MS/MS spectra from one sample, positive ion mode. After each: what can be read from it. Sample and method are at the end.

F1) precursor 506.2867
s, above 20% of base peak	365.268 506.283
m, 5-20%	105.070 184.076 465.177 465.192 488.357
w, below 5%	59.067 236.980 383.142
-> Precursor loses C2H8NO4P to 365.268. By mass alone: 105.070 C8H9+. It comes off at 1.5 min.

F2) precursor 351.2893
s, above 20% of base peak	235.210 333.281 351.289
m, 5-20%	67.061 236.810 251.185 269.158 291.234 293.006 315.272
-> Composition C22H39O3+; not identified further. A better scan would help confirm this. It comes off at 1.5 min.

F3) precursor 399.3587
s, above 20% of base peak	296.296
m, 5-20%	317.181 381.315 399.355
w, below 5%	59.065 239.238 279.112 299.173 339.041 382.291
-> [M+H]+ of C23H46N2O3; probably pendecamaine, CCCCCCCCCCCCCCCC(=O)NCCC[N+](C)(C)CC(=O)[O-] or a near isomer. Estimated probability 0.79. It comes off at 1.6 min.
Ranked candidates for C23H46N2O3 [M+H]+: pendecamaine, CCCCCCCCCCCCCCCC(=O)NCCC[N+](C)(C)CC(=O)[O-], p=0.79 | none of these, p=0.21

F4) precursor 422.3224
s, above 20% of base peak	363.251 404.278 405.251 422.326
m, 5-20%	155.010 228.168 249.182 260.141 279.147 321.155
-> Ion formula probably C23H45NNaO4+. A better scan would help confirm this. It comes off at 1.6 min.

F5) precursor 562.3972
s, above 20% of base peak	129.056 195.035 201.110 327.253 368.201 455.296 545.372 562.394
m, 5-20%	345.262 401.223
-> Precursor loses NH3 to 545.372. By mass alone: 129.056 C6H9O3+. It comes off at 1.6 min.

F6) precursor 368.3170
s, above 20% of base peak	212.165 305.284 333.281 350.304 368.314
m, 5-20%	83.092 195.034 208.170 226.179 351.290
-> Ion formula probably C22H42NO3+. Estimated probability 0.81. It comes off at 1.7 min.

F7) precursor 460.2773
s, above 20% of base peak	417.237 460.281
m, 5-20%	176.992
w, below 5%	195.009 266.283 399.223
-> Tentatively the lipid LPE O-16:1 (C21H44NO6P, [M+Na]+). Estimated probability 0.53. It comes off at 2.0 min.

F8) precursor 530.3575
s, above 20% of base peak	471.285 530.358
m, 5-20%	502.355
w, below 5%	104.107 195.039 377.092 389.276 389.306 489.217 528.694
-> Ion formula probably C26H54NNaO6P+. Estimated probability 0.90. It comes off at 2.2 min.
Ranked candidates for C26H54NO6P [M+Na]+: CCCCCCCCCCCCCCCCCC1OCC(COP(=O)([O-])OCC[N+](C)(C)C)O1, p=0.11 | none of these, p=0.89

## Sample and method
Study organism: Homo sapiens/Rattus norvegicus
Sample metadata: method: QTOF positive mode
Title: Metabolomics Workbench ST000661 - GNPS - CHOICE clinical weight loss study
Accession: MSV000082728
